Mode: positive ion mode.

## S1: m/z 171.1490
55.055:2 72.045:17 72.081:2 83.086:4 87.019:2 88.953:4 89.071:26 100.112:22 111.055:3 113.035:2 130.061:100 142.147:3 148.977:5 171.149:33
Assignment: Main product ions: 100.112 C6H14N+, 89.071 C3H9N2O+, 72.045 C3H6NO+. C9H19N2O+; most likely C9H18N2O as [M+H]+. No structure assigned. Some main peaks are unassigned, so the spectrum may be mixed. Elutes at 5.2 min.

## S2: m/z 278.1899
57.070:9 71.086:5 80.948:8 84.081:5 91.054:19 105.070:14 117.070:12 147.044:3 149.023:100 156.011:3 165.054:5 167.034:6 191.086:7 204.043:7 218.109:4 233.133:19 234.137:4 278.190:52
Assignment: Precursor loses C2H7N to 233.133. Assigned ions: 233.133 C18H17+, 191.086 C15H11+, 117.070 C9H9+, 105.070 C8H9+, 91.054 C7H7+, 57.070 C4H9+. The ion is C20H24N+. Elutes at 5.1 min.

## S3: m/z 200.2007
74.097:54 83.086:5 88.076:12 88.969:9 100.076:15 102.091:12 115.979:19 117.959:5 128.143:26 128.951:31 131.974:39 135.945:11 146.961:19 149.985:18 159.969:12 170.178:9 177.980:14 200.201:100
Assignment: Assigned ions: 128.143 C8H18N+, 100.076 C5H10NO+, 74.097 C4H12N+. C12H26NO+; most likely C12H25NO as [M+H]+. No structure assigned. Elutes at 5.0 min.

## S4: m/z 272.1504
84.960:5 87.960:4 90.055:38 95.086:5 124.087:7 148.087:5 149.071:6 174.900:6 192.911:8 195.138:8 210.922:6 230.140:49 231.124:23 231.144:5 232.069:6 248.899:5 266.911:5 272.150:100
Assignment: Precursor loses C2H2O to 230.140. The ion is C14H18N5O+. This ion alone may not settle the call. Elutes at 5.1 min.

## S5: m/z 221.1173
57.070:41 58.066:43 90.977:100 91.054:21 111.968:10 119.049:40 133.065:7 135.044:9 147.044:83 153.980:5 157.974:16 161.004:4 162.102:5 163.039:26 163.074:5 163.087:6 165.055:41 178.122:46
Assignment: Precursor loses C4H8 to 165.055. Fragment formulas: 165.055 C9H9O3+, 147.044 C9H7O2+, 57.070 C4H9+. C13H17O3+; most likely C13H16O3 as [M+H]+. No structure assigned. (p = 0.89). Elutes at 5.1 min.
Ranked candidates for C13H16O3 [M+H]+: 3-(4-butoxyphenyl)prop-2-enoic acid, CCCCOc1ccc(C=CC(=O)O)cc1 (0.09); 3-[4-(2-methylpropoxy)phenyl]prop-2-enoic acid, CC(C)COc1ccc(C=CC(=O)O)cc1 (0.07); 3-(3-tert-butyl-4-hydroxyphenyl)prop-2-enoic acid, CC(C)(C)c1cc(C=CC(=O)O)ccc1O (0.03); something else (0.81)

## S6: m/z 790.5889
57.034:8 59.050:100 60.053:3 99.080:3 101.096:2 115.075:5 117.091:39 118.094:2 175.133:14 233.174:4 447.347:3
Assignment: Likely CC(O)COC(C)COC(C)COC(C)COC(C)COC(C)COC(C)COC(C)COC(C)COC(C)COC(C)COC(C)COC(C)CO (C39H80O14, [M+NH4]+). (p = 0.77). Elutes at 5.1 min.
Ranked candidates for C39H80O14 [M+NH4]+: CC(O)COC(C)COC(C)COC(C)COC(C)COC(C)COC(C)COC(C)COC(C)COC(C)COC(C)COC(C)COC(C)CO (0.77); something else (0.23)

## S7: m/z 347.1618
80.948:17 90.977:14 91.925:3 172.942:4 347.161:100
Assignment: Tentative composition C18H28KO4+. This ion alone may not settle the call. Elutes at 5.0 min.

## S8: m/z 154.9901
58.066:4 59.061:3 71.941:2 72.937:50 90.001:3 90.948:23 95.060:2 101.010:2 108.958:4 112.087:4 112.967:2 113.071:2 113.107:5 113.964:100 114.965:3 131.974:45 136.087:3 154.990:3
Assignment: Likely inorganic or metal-containing ion. (p = 0.80). Elutes at 5.2 min.

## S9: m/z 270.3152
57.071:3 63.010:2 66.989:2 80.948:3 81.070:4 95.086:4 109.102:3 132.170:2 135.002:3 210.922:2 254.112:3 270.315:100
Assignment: The ion is C18H40N+. Elutes at 5.0 min.

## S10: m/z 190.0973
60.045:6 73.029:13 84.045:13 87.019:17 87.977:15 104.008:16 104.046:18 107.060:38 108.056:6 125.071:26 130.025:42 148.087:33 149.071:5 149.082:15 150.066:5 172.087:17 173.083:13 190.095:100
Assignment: Precursor loses H2O to 172.087, C2H2O to 148.087. Fragments with one fitting formula: 107.060 C6H7N2+, 84.045 C4H6NO+, 60.045 C2H6NO+. Commonly read as 84.045 (glutamate or glutamine fragment), though other structures fit. No formula scored well. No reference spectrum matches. Elutes at 5.1 min.

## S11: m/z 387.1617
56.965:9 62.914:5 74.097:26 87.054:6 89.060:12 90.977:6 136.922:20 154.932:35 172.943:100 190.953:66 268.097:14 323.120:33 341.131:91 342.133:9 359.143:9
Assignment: Fragments with one fitting formula: 89.060 C4H9O2+, 87.054 C3H7N2O+, 74.097 C4H12N+. No formula scored well. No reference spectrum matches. Elutes at 5.0 min.

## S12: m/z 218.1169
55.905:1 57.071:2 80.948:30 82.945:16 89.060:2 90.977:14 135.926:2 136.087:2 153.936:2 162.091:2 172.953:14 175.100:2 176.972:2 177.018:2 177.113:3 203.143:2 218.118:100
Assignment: Fragments with one fitting formula: 89.060 C4H9O2+, 57.071 C4H9+. No formula scored well. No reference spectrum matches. Elutes at 5.1 min.

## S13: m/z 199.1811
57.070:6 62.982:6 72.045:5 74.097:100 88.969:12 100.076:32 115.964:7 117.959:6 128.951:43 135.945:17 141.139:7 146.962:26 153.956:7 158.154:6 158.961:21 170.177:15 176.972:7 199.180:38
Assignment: Fragments: 141.139 C8H17N2+, 100.076 C5H10NO+, 74.097 C4H12N+. Tentative composition C11H23N2O+. (p = 0.62). Elutes at 5.0 min.
Ranked candidates for C11H22N2O [M+H]+: 3-cyclohexyl-1,1-diethylurea, CCN(CC)C(=O)NC1CCCCC1 (0.28); something else (0.72)

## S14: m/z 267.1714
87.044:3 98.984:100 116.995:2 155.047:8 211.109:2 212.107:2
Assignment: Peaks explained: 155.047 C4H12O4P+, 98.984 H4O4P+. Tentatively Tributyl phosphate, CCCCOP(=O)(OCCCC)OCCCC (C12H27O4P, [M+H]+). Likely class: Organic phosphoric acids and derivatives. (p = 0.64). Elutes at 5.2 min.
Ranked candidates for C12H27O4P [M+H]+: Tributyl phosphate, CCCCOP(=O)(OCCCC)OCCCC (0.64); Triisobutyl phosphate, CC(C)COP(=O)(OCC(C)C)OCC(C)C (0.04); something else (0.32)

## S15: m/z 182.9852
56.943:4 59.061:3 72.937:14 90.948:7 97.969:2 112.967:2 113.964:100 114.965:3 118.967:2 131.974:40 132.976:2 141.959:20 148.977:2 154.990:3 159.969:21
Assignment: Likely inorganic or metal-containing ion. (p = 0.80). Elutes at 5.1 min.

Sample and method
Organism or sample type: Mus musculus
Instrument: Q Exactive
Study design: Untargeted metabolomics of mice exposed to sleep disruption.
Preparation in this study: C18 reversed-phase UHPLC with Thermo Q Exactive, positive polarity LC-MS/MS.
Run type: standard
Material: standard mix
Strain: C57BL/6N
Method: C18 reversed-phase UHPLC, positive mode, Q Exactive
Study: ONR MouseStudy
MassIVE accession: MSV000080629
